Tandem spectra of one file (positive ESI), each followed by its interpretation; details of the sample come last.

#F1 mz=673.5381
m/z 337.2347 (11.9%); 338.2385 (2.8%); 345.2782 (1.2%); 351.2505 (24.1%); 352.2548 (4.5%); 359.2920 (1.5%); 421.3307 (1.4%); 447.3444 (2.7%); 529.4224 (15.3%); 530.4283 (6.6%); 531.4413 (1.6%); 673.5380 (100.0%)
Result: Ion formula probably C42H73O6+. A better scan would help confirm this. RT = 8.5 min

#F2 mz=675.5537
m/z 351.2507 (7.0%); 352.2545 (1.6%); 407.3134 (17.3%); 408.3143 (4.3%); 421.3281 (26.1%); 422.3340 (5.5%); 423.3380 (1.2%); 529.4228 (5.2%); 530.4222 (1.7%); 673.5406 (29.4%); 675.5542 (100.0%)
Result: Ion formula probably C42H75O6+. A better scan would help confirm this. RT = 8.6 min

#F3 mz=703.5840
m/z 421.3298 (40.6%); 422.3345 (6.6%); 447.3413 (5.1%); 448.3480 (1.8%); 557.4493 (2.5%); 559.4698 (5.7%) = C34H64NaO4+ loss of C8H16O2; 560.4778 (2.2%); 701.5686 (10.2%); 703.5850 (100.0%) = precursor
Result: Ion formula probably C42H80NaO6+. RT = 8.8 min

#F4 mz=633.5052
m/z 149.1367 (0.6%); 167.1025 (1.2%); 181.0850 (0.6%) = C10H13O3+; 263.1968 (2.0%); 267.1932 (1.2%) = C14H28NaO3+; 329.1608 (0.6%); 393.2974 (10.4%) = C22H42NaO4+; 394.2969 (2.8%); 395.3046 (0.9%); 631.4517 (0.5%); 633.5061 (100.0%) = precursor
Result: Ion formula probably C37H70NaO6+. A better scan would help confirm this. RT = 8.8 min

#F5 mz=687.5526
m/z 197.0791 (1.2%) = C8H14NaO4+; 329.1537 (1.5%); 345.2761 (1.9%) = C21H38NaO2+; 351.2494 (12.0%) = C19H36NaO4+; 352.2533 (2.1%); 365.2664 (29.4%) = C20H38NaO4+; 366.2733 (6.0%); 543.4356 (11.1%); 544.4427 (3.6%); 685.4365 (3.7%); 685.5536 (1.4%); 687.5526 (100.0%) = precursor
Result: Ion formula probably C41H76NaO6+. RT = 8.9 min

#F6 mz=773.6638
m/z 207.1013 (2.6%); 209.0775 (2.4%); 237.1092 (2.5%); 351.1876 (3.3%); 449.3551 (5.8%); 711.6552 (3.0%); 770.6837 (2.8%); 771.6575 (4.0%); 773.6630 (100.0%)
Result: Ion formula probably C47H90NaO6+. A better scan would help confirm this. RT = 8.9 min

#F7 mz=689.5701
m/z 237.1121 (1.8%) = C13H17O4+; 329.1578 (2.0%); 379.2848 (4.5%) = C23H39O4+; 384.1749 (1.6%); 393.2890 (1.7%); 421.3286 (36.9%) = C24H46NaO4+; 422.3356 (10.6%); 629.5519 (1.8%) = C41H73O4+ loss of H5NaO2; 686.6536 (2.6%); 687.3557 (1.9%); 687.4671 (2.0%); 687.5491 (10.2%); 689.5676 (100.0%) = precursor
Result: Ion formula probably C41H78NaO6+. RT = 9.0 min

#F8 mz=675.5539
m/z 329.1604 (1.1%); 337.2361 (5.6%) = C20H33O4+; 338.2375 (1.2%); 347.2935 (1.0%) = C23H39O2+; 351.2516 (24.2%); 352.2552 (5.0%); 449.3633 (1.7%) = C28H49O4+; 531.4392 (17.1%) = C32H60NaO4+ loss of C8H16O2; 532.4415 (6.4%); 533.4393 (1.4%); 673.5319 (1.1%); 675.5546 (100.0%) = precursor
Result: Ion formula probably C40H76NaO6+. RT = 9.0 min

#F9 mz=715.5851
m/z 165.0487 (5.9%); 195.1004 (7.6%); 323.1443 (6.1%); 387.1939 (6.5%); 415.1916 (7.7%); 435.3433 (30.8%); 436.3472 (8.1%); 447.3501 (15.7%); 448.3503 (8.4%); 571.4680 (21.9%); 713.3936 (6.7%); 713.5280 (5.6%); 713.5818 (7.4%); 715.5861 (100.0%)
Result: The ion is C43H80NaO6+. A better scan would help confirm this. RT = 9.1 min

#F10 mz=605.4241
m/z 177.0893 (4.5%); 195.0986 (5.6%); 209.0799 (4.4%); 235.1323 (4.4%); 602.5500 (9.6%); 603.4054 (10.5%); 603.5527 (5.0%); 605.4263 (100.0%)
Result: Ion formula probably C30H62NaO10+. RT = 9.1 min

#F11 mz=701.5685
m/z 345.2780 (4.1%) = C23H37O2+; 365.2657 (10.3%) = C20H38NaO4+; 366.2711 (2.2%); 379.2811 (40.9%) = C21H40NaO4+; 380.2847 (10.9%); 449.3619 (8.9%) = C28H49O4+; 450.3660 (2.8%); 557.4508 (7.6%); 558.4581 (2.2%); 559.4713 (6.1%); 659.5195 (2.1%) = C39H72NaO6+ loss of C3H6; 698.6492 (7.1%); 699.6533 (2.3%); 701.5702 (100.0%) = precursor
Result: Ion formula probably C42H78NaO6+. RT = 9.3 min

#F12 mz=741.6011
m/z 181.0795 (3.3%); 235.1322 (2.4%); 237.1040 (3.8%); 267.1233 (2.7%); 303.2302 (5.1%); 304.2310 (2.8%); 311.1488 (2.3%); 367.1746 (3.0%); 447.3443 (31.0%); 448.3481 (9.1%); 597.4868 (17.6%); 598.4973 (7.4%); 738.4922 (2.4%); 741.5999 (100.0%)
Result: Ion formula probably C47H81O6+. A better scan would help confirm this. RT = 9.4 min

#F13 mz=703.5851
m/z 181.0853 (0.7%) = C10H13O3+; 195.0984 (0.6%) = C9H16NaO3+; 407.3162 (5.6%) = C25H43O4+; 408.3181 (0.9%); 559.4702 (2.6%) = C34H64NaO4+ loss of C8H16O2; 661.5372 (1.3%) = C39H74NaO6+ loss of C3H6; 662.5334 (0.8%); 703.5847 (100.0%) = precursor
Result: Ion formula probably C42H80NaO6+. RT = 9.5 min

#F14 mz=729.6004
m/z 193.0852 (1.3%) = C11H13O3+; 197.0784 (1.0%) = C8H14NaO4+; 237.1151 (1.5%); 253.1053 (1.1%) = C11H18NaO5+; 329.1589 (1.1%); 345.2730 (1.1%); 407.3126 (24.3%) = C23H44NaO4+; 408.3167 (7.0%); 543.4305 (1.2%); 585.4821 (5.4%); 586.4976 (1.7%); 587.4985 (1.4%); 687.5487 (1.7%); 729.6002 (100.0%) = precursor
Result: Ion formula probably C44H82NaO6+. RT = 9.6 min

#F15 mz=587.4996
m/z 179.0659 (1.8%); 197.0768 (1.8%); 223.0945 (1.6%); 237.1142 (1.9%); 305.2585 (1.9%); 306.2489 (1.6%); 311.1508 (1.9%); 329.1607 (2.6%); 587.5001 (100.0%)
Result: Ion formula probably C36H68NaO4+. A better scan would help confirm this. RT = 9.6 min

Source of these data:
Mass spectrometer: maXis
Study design: Synthetic mixtures of acyl esters were made by esterification with fatty acids of different chain lengths and analysed by LC-MS/MS to create reference MS/MS spectra. These spectra support reverse metabolomics searches of public data. No biological comparison is designed.
Run type: standard
Method: LC-MS/MS, maXis Q-ToF, positive mode
Material: synthetic acyl ester mixture with fatty acid C8:0
Title: Synthetic mixtures of acyl esters
Accession: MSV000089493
